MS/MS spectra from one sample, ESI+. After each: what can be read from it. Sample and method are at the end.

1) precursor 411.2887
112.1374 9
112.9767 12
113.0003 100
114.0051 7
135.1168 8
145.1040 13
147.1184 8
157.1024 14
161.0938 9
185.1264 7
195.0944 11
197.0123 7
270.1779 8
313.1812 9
Best ion formula, uncertain: C20H44O6P+. This scan alone may not settle the call. RT 6.9 min.
Structure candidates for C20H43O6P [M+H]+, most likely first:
- mlpa(O-16:0), CCCCCCCCCCCCCCCCOCC(O)COP(=O)(O)OC: 25%
- bis[2-(2-ethylhexoxy)ethyl] hydrogen phosphate, CCCCC(CC)COCCOP(=O)(O)OCCOCC(CC)CCCC: 6%
- 2,3-dioctoxypropyl methyl hydrogen phosphate, CCCCCCCCOCC(COP(=O)(O)OC)OCCCCCCCC: 6%
- something else: 63%

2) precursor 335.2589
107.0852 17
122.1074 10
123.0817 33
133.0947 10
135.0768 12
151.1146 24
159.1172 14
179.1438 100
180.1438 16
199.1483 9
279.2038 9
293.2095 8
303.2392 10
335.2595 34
Best ion formula, uncertain: C21H35O3+. RT 7.0 min.

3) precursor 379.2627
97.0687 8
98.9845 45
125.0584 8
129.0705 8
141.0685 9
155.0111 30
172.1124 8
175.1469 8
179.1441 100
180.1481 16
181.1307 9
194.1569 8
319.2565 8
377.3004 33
By mass alone: 172.1124 C12H14N+, 129.0705 C10H9+. No confident formula. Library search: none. RT 7.2 min.

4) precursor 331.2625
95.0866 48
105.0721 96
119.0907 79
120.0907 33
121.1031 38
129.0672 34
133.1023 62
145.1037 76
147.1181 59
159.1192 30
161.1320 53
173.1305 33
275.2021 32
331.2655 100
Neutral losses: C4H8 to 275.2021. Composition C22H35O2+; not identified further. Much of the strong signal is not assigned to this ion. RT 6.7 min.

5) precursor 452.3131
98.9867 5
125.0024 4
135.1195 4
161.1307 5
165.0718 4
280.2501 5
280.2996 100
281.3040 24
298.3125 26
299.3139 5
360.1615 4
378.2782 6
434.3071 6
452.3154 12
Fragment formulas: 298.3125 C19H40NO+, 280.2996 C19H38N+. Tentatively the lipid LPE O-17:1 (C22H46NO6P, [M+H]+). RT 6.4 min.

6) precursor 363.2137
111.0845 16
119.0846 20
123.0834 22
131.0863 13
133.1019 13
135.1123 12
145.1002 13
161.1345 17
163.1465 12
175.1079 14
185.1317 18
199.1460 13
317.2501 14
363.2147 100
Composition C21H31O5+; not identified further. This scan alone may not settle the call. RT 6.5 min.

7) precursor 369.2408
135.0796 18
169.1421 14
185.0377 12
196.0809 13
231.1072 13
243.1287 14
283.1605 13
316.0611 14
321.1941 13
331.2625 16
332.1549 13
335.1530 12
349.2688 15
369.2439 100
Composition C22H34NaO3+; not identified further. This ion alone may not settle the call. Much of the strong signal is not assigned to this ion. RT 6.7 min.

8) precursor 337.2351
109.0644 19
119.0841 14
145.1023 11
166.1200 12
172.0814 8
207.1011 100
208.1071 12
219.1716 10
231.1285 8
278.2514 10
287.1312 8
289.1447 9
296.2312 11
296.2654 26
No confident formula. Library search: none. RT 6.5 min.

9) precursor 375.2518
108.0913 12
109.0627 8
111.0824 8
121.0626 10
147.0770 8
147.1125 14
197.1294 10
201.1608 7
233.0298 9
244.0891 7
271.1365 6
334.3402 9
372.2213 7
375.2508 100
Composition C21H36NaO4+; not identified further. This ion alone may not settle the call. RT 6.4 min.

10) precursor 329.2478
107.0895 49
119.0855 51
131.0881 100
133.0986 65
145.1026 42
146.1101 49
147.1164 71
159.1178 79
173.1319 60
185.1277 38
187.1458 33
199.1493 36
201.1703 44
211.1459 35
By mass alone: 159.1178 C12H15+, 119.0855 C9H11+. No confident formula. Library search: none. RT 6.4 min.

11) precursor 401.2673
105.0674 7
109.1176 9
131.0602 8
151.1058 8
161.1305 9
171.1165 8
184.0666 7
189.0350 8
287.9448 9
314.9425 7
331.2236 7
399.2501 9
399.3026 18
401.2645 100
Best ion formula, uncertain: C23H38NaO4+. This ion alone may not settle the call. RT 6.9 min.

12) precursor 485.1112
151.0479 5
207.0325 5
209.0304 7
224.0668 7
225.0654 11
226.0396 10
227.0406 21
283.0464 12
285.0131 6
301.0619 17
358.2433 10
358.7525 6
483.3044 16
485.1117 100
Best ion formula, uncertain: C23H21F3N2NaO3S+. This ion alone may not settle the call. RT 7.2 min.

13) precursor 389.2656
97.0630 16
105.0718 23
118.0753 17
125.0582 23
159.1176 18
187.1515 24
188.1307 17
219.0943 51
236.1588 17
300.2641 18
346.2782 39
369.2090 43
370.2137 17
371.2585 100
Best ion formula, uncertain: C24H37O4+. This spectrum alone may not be enough to confirm it. Much of the strong signal is not assigned to this ion. RT 6.7 min.

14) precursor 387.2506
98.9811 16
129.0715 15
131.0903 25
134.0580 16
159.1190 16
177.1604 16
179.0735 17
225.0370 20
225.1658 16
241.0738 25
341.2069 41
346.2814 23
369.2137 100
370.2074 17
Best ion formula, uncertain: C22H36NaO4+. This scan alone may not settle the call. Much of the strong signal is not assigned to this ion. RT 6.6 min.

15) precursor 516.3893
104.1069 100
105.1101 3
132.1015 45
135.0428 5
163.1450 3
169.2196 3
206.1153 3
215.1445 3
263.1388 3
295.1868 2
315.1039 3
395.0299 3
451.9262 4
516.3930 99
[M+H]+ of C28H53NO7; a weak lead is LDGCC 18:1, CCCCCCCCC=CCCCCCCCC(=O)OCC(O)COC(OCC[N+](C)(C)C)C(=O)[O-] or something close to it. This scan alone may not settle the call. RT 6.4 min.
Structure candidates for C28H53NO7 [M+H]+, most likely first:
- LDGCC 18:1, CCCCCCCCC=CCCCCCCCC(=O)OCC(O)COC(OCC[N+](C)(C)C)C(=O)[O-]: 13%
- something else: 87%

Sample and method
Organism: Oculina patagonica
Acquired on: maXis
Treatment: uninfected control
Setting: 28 °C
Material: coral tissue
Method: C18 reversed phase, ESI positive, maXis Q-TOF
Data set: Metabolomes from O. patagonica - V. mediterranei - V. coralliilyticus co-cultures
